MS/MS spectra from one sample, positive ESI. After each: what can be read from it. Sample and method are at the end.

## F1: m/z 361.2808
55.0539:10[C4H7+] 67.0536:40[C5H7+]
69.0693:16[C5H9+] 72.0800:51[C4H10N+]
79.0534:12[C6H7+] 81.0691:39[C6H9+]
84.0799:13[C5H10N+] 91.0534:15[C7H7+]
93.0688:11[C7H9+] 95.0846:16[C7H11+]
105.0688:12[C8H9+] 109.0999:8[C8H13+]
117.0685:8[C9H9+] 119.0839:10[C9H11+]
129.0686:14[C10H9+] 131.0839:9[C10H11+]
147.0791:14[C10H11O+] 151.0736:10[C9H11O2+]
175.0730:10 290.2081:10[C18H28NO2+ loss of C4H9N]
344.2546:27[C22H34NO2+ loss of NH3] 361.2808:100[precursor]
Assignment: Best ion formula, uncertain: C22H37N2O2+. This scan alone may not settle the call. RT = 5.8 min

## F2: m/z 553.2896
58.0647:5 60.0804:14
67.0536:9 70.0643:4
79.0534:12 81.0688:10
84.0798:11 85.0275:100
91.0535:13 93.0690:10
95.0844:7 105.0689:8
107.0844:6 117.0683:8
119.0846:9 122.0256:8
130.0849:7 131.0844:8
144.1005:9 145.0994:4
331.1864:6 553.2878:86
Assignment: Low-mass fragments fit 84.0798 C5H10N+, 60.0804 C3H10N+. No formula scored well. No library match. RT = 5.8 min

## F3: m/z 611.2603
91.0534:10[C7H7+] 93.0692:9[C7H9+]
119.0842:13[C9H11+] 126.0206:75[C2H8NO3S+]
133.0996:11[C10H13+] 145.0996:10[C11H13+]
157.0994:13[C12H13+] 159.1150:10[C12H15+]
183.1150:13[C14H15+] 199.1461:11
208.0619:23 209.1301:15
235.1452:16 253.1549:10[C13H21N2O3+]
317.2238:12 335.2327:38
353.2436:13 460.2466:31
478.2564:100 496.2677:30
514.2775:46 531.3033:11
Assignment: Best ion formula, uncertain: C26H47N2O10S2+. This scan alone may not settle the call. RT = 5.8 min

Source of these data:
Organism: Mus musculus
MS platform: Q Exactive
Strain: C57BL/6J
Material: feces
Method: Q Exactive
Study: Hyperglycemic Gut Antibiotic Resilience
Tags: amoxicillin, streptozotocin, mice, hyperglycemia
